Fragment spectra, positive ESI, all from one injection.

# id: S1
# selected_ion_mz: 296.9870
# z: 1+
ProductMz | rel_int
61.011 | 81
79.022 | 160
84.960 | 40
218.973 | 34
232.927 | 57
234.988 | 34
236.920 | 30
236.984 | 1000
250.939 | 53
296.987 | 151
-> Likely inorganic or metal-containing ion. It comes off at 57 s.

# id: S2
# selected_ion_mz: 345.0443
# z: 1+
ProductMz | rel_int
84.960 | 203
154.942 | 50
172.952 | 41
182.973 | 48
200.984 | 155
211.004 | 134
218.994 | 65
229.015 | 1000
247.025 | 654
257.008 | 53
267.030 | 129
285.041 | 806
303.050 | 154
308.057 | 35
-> Candidate ion formulas, none certain: C10H15N2NaO8P+ 0.32. It comes off at 84 s.

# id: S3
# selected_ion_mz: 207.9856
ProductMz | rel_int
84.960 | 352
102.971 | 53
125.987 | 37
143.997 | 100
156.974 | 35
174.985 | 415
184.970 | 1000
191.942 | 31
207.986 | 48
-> Likely inorganic or metal-containing ion. It comes off at 9 s.

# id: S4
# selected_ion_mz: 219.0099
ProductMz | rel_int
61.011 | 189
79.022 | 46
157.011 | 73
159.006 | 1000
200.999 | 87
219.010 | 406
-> Candidate ion formulas, none certain: C6H8ClN4OS+ 0.20; C4H12O6PS+ 0.10. It comes off at 48 s.

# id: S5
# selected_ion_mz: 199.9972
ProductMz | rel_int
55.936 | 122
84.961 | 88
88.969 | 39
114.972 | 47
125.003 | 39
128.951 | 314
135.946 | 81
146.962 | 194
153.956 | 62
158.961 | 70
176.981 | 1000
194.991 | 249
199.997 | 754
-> Likely inorganic or metal-containing ion. It comes off at 139 s.

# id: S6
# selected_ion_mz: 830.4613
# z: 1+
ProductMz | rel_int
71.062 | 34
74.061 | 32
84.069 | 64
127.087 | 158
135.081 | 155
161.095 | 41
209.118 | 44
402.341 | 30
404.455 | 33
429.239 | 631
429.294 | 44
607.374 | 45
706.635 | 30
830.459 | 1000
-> Fragments with one fitting formula: 74.061 C3H8NO+, 71.062 C3H7N2+. It comes off at 116 s.

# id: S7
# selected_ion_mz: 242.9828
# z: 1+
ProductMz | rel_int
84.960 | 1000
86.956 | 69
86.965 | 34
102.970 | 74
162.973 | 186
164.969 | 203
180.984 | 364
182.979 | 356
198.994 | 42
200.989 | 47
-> Likely inorganic or metal-containing ion. It comes off at 19 s.

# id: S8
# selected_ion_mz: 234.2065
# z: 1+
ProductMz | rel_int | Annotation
56.050 | 46 | C3H6N+
57.071 | 45 | C4H9+
58.066 | 37 | C3H8N+
71.086 | 35 | C5H11+
74.061 | 77 | C3H8NO+
84.960 | 68 | 
88.076 | 110 | C4H10NO+
118.086 | 43 | C5H12NO2+
122.082 | 71 | C4H12NO3+
186.185 | 444 | C11H24NO+
210.950 | 47 | 
216.196 | 27 | C12H26NO2+
228.961 | 24 | 
234.206 | 1000 | precursor
-> [M+H]+ of C12H27NO3; best candidate, uncertain: N,N-bis(2-hydroxyethyl)octan-1-amine oxide, CCCCCCCC[N+]([O-])(CCO)CCO. Class: Organonitrogen compounds. It comes off at 96 s.
Chance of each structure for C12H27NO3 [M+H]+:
  N,N-bis(2-hydroxyethyl)octan-1-amine oxide, CCCCCCCC[N+]([O-])(CCO)CCO, p=0.52
  CCCCC(CC)C[N+]([O-])(CCO)CCO (in silico), p=0.03
  other, p=0.45

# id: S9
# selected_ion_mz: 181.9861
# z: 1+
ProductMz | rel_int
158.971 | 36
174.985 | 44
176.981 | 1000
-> Likely inorganic or metal-containing ion. It comes off at 8 s.

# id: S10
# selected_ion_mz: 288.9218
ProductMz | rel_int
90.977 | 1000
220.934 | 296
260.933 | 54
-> Likely inorganic or metal-containing ion. It comes off at 8 s.

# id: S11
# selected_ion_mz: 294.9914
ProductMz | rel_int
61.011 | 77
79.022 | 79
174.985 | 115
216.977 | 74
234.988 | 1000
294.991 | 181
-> Likely inorganic or metal-containing ion. It comes off at 34 s.

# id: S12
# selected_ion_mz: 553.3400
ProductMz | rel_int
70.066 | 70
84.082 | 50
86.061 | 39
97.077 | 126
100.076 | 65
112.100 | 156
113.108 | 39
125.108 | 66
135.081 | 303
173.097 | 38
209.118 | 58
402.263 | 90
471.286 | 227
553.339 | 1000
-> Fragments with one fitting formula: 113.108 C6H13N2+, 97.077 C5H9N2+, 86.061 C4H8NO+, 84.082 C5H10N+, 70.066 C4H8N+. It comes off at 137 s.

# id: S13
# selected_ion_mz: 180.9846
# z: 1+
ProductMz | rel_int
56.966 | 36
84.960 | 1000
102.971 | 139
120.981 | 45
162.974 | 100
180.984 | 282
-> Likely inorganic or metal-containing ion. It comes off at 129 s.

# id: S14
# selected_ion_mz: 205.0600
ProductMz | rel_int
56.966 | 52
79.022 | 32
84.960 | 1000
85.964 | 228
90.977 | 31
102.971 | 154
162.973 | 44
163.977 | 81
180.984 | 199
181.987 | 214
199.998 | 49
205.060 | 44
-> Composition C6H15NaO4P+; not identified further. Another ion of the same compound would help confirm this. Some main peaks are unassigned, so the spectrum may be mixed. It comes off at 90 s.

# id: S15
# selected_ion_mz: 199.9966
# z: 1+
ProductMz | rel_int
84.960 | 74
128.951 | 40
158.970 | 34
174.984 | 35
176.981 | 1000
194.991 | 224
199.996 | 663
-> Likely inorganic or metal-containing ion. It comes off at 1 s.

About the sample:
Mass spectrometer: LTQ Orbitrap
Preparation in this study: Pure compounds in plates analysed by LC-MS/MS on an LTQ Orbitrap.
Material: pure plant-derived natural compounds
Run type: standard
Method: LTQ Orbitrap, LC-MS/MS
Data set: MSMS-Chooser-[PF076-STDS-01]
Tags: Natural Products, Pure Compounds, Plant isolated compounds
